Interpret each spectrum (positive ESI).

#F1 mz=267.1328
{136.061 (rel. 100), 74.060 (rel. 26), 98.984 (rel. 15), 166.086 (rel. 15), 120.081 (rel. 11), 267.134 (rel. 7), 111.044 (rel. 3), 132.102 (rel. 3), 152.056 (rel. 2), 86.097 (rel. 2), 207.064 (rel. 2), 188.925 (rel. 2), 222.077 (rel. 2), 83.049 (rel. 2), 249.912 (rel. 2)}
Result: [M+H]+ of C13H18N2O4; a weak lead is H-Thr-Phe-OH, CC(O)C(N)C(=O)NC(Cc1ccccc1)C(=O)O or something close to it. Class: Carboxylic acids and derivatives. Retention time: 2.3 min.
Structure candidates for C13H18N2O4 [M+H]+, most likely first: H-Thr-Phe-OH, CC(O)C(N)C(=O)NC(Cc1ccccc1)C(=O)O, p=0.53; 2-(N-(2-amino-3-hydroxybutanoyl)anilino)propanoic acid, CC(O)C(N)C(=O)N(c1ccccc1)C(C)C(=O)O, p=0.03; none of these, p=0.44
Assigned peaks: 267.134 = precursor; 166.086 = C9H12NO2+; 136.061 = C4H10NO4+; 120.081 = C8H10N+; 74.060 = C3H8NO+

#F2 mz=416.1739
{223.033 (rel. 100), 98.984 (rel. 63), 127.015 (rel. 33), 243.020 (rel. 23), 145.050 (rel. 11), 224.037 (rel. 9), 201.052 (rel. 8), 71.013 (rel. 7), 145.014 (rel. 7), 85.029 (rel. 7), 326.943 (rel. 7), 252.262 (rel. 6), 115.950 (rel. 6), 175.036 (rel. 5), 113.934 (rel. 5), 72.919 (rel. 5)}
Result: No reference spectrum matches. No formula scored well. Small ions: 145.014 C5H5O5+, 85.029 C4H5O2+, 71.013 C3H3O2+. Retention time: 2.5 min.

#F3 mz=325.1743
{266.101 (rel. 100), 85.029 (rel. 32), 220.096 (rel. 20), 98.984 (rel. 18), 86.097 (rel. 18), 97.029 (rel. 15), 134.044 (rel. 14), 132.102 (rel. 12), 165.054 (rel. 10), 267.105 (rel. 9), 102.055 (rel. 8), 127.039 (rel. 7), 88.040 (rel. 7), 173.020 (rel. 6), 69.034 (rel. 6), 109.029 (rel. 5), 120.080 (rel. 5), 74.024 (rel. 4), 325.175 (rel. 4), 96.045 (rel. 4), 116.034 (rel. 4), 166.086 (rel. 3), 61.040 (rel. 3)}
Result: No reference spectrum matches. Ranked ion formulas (unconfirmed): C16H25N2O5+ (score 0.43, explains 86%). Neutral losses: C3H9N to 266.101. Small ions: 132.102 C6H14NO2+, 127.039 C6H7O3+, 109.029 C6H5O2+, 102.055 C4H8NO2+, 97.029 C5H5O2+, 88.040 C3H6NO2+, 86.097 C5H12N+, 85.029 C4H5O2+, 69.034 C4H5O+. Retention time: 2.1 min.

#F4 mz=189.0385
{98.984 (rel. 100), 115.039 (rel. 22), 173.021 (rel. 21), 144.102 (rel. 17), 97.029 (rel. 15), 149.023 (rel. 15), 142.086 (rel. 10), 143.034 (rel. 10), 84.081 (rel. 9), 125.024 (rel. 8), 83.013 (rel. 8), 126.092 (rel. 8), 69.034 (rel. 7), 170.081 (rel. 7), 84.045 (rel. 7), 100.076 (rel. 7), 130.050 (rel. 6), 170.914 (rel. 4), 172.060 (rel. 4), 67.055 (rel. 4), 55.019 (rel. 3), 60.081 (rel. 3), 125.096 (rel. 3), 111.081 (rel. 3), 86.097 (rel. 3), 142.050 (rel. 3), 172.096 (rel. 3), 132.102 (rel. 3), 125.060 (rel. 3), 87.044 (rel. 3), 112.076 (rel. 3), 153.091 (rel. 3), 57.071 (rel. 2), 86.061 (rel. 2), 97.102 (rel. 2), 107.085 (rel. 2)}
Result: Tentative composition C7H9O6+. Much of the strong signal is not assigned to this ion. Retention time: 2.3 min.

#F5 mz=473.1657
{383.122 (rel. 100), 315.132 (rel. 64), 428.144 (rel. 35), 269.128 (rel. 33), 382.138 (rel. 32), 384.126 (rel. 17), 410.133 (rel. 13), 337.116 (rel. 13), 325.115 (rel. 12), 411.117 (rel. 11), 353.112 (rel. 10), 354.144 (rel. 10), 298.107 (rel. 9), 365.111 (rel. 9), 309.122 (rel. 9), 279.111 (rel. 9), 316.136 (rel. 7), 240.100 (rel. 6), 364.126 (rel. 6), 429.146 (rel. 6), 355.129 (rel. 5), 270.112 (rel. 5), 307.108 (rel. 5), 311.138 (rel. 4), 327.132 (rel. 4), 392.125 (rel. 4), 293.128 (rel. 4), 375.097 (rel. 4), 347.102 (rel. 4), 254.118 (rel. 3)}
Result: C22H25N4O8+; most likely C22H24N4O8 as [M+H]+. No structure assigned. Class: Carboxylic acids and derivatives. Retention time: 2.6 min.
Structure candidates for C22H24N4O8 [M+H]+, most likely first: NC(=O)C(O)C1NC(=O)C(N)Cc2ccc(O)c(c2)Oc2cccc(c2)CC(C(=O)O)NC1=O, p=0.30; NC(=O)C(O)C1N=C(O)C(N)Cc2ccc(O)c(c2)Oc2ccc(cc2)CC(C(=O)O)N=C1O, p=0.12; none of these, p=0.58
Assigned peaks: 428.144 = C21H22N3O7+ (CH3NO lost); 411.117 = C21H19N2O7+ (CH6N2O lost); 410.133 = C21H20N3O6+ (CH5NO2 lost); 392.125 = C21H18N3O5+ (CH7NO3 lost); 382.138 = C17H22N2O8+•; 355.129 = C19H19N2O5+; 354.144 = C19H20N3O4+; 353.112 = C19H17N2O5+; 337.116 = C16H19NO7+•; 327.132 = C18H19N2O4+; 325.115 = C15H19NO7+•; 315.132 = C14H21NO7+•; 311.138 = C18H19N2O3+; 309.122 = C18H17N2O3+; 307.108 = C18H15N2O3+; 298.107 = C17H16NO4+; 270.112 = C16H16NO3+; 269.128 = C16H17N2O2+

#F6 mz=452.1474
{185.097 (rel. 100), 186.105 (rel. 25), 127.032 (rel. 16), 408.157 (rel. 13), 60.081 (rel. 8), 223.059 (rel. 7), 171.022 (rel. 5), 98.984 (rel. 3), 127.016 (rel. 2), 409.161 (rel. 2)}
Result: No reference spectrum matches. Ranked ion formulas (unconfirmed): C20H26N3O7S+ (score 0.30, explains 86%). Small ions: 60.081 C3H10N+. Retention time: 2.3 min.

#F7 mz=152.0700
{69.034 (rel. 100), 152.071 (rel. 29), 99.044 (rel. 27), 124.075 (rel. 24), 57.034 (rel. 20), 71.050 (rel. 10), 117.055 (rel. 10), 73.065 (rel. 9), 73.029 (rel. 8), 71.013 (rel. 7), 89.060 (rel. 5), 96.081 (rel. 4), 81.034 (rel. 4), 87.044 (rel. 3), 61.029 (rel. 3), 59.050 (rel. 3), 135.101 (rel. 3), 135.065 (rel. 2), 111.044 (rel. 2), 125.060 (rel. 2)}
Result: Composition C8H10NO2+; not identified further. This scan alone may not settle the call. Retention time: 2.1 min.
Assigned peaks: 152.071 = precursor; 124.075 = C7H10NO+ (CO lost); 99.044 = C5H7O2+ (C3H3N lost); 96.081 = C6H10N+ (C2O2 lost); 73.029 = C3H5O2+ (C5H5N lost); 71.050 = C4H7O+ (C4H3NO lost); 71.013 = C3H3O2+ (C5H7N lost); 69.034 = C4H5O+ (C4H5NO lost); 57.034 = C3H5O+ (C5H5NO lost)

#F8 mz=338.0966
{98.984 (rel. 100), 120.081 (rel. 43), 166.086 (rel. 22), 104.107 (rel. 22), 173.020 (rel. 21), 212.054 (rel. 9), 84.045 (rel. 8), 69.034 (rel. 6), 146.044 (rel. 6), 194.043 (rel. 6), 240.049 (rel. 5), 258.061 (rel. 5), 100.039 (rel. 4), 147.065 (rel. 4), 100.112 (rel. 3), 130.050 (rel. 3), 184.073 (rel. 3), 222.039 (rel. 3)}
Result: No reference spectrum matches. No formula scored well. Small ions: 120.081 C8H10N+, 104.107 C5H14NO+, 84.045 C4H6NO+, 69.034 C4H5O+. Retention time: 2.1 min.

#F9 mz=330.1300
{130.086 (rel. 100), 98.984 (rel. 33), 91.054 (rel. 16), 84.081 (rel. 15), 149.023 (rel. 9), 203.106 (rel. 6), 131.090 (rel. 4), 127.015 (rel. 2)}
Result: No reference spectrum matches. Ranked ion formulas (unconfirmed): C11H25NO8P+ (score 0.56, explains 94%); C16H21NNaO5+ (score 0.12, explains 94%). Top candidate: [M+H]+ of C11H24NO8P. Assuming C11H25NO8P+: main product ions: 149.023 C8H5O3+, 130.086 C6H12NO2+, 98.984 H4O4P+, 91.054 C7H7+, 84.081 C5H10N+. Retention time: 2.5 min.

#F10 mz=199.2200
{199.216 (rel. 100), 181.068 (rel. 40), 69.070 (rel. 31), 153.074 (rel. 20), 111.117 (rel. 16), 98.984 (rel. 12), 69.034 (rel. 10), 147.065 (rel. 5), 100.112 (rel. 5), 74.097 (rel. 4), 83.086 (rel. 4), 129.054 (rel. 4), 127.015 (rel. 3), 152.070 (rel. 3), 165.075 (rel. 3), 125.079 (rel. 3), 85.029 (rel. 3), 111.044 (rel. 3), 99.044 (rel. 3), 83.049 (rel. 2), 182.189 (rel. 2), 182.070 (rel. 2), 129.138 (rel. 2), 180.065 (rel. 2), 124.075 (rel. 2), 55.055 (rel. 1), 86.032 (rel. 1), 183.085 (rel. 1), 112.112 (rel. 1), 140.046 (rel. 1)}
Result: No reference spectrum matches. No formula scored well. Retention time: 2.6 min.

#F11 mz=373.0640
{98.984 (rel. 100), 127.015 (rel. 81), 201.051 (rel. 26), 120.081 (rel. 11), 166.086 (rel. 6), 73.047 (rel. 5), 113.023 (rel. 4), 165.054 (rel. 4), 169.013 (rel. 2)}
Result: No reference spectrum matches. Ranked ion formulas (unconfirmed): C10H18N2O11P+ (score 0.10, explains 85%). Small ions: 120.081 C8H10N+. Retention time: 2.2 min.

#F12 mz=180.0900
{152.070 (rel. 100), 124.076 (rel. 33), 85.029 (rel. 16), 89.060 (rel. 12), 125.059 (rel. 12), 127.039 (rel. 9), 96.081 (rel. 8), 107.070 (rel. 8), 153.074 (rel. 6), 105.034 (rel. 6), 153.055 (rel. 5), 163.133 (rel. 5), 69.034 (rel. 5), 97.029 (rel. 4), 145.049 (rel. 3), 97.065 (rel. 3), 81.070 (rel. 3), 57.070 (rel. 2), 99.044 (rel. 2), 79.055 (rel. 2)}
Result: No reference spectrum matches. No formula scored well. Small ions: 125.059 C7H9O2+, 124.076 C7H10NO+. Retention time: 2.6 min.

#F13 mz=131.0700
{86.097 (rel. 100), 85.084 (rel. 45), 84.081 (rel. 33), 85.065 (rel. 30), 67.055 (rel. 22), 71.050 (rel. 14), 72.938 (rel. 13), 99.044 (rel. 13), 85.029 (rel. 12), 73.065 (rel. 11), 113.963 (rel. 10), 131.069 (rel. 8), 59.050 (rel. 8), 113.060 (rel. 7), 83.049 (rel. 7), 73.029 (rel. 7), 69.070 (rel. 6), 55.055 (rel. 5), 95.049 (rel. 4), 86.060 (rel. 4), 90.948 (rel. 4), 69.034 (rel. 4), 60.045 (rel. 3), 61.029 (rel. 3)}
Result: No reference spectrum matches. No formula scored well. Neutral losses: CH4O to 99.044, CH2O2 to 85.065, C2H4O2 to 71.050, CH2O2 + H2O to 67.055. Small ions: 113.060 C6H9O2+, 99.044 C5H7O2+, 85.065 C5H9O+, 85.029 C4H5O2+, 83.049 C5H7O+, 73.065 C4H9O+, 73.029 C3H5O2+, 71.050 C4H7O+, 69.070 C5H9+, 67.055 C5H7+, 59.050 C3H7O+, 55.055 C4H7+. Retention time: 2.5 min.

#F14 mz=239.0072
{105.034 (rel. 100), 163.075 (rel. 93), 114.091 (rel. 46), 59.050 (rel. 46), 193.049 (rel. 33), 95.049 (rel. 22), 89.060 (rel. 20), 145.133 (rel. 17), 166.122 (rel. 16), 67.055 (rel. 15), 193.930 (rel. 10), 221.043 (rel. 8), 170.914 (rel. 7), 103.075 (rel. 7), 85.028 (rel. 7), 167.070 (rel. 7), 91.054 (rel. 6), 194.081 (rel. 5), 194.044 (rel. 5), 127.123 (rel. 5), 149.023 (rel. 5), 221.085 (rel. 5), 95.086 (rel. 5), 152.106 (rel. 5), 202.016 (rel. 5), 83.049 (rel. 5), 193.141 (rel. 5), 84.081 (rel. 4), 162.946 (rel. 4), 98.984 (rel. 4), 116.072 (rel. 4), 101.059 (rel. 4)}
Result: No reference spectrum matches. No formula scored well. Small ions: 85.028 C4H5O2+, 59.050 C3H7O+. Retention time: 2.2 min.

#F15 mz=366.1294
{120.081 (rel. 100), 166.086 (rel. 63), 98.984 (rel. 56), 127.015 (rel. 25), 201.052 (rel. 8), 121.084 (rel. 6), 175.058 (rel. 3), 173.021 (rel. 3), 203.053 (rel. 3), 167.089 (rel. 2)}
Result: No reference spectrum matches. Ranked ion formulas (unconfirmed): C19H21NNaO5+ (score 0.20, explains 76%). Small ions: 120.081 C8H10N+. Retention time: 2.2 min.

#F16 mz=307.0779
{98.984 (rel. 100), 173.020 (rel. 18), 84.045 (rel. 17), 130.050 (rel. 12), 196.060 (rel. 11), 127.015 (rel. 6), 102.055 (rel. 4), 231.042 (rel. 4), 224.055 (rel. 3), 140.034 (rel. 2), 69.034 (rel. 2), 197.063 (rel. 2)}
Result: Tentative composition C8H20O10P+. Retention time: 2.2 min.
Structure candidates for C8H19O10P [M+H]+, most likely first: O=P(O)(OCC(O)CO)OCC(O)C(O)C(O)CO (in silico), p=0.20; none of these, p=0.80
Assigned peaks: 173.020 = C3H10O6P+; 127.015 = C2H8O4P+; 98.984 = H4O4P+

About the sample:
The study covers: Bacteria, Fungi
MS platform: Q Exactive Plus
Study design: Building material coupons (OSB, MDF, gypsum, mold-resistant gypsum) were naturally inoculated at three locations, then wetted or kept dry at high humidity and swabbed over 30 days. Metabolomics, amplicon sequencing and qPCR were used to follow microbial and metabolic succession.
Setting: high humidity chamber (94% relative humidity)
Material: building material coupon swab
Title: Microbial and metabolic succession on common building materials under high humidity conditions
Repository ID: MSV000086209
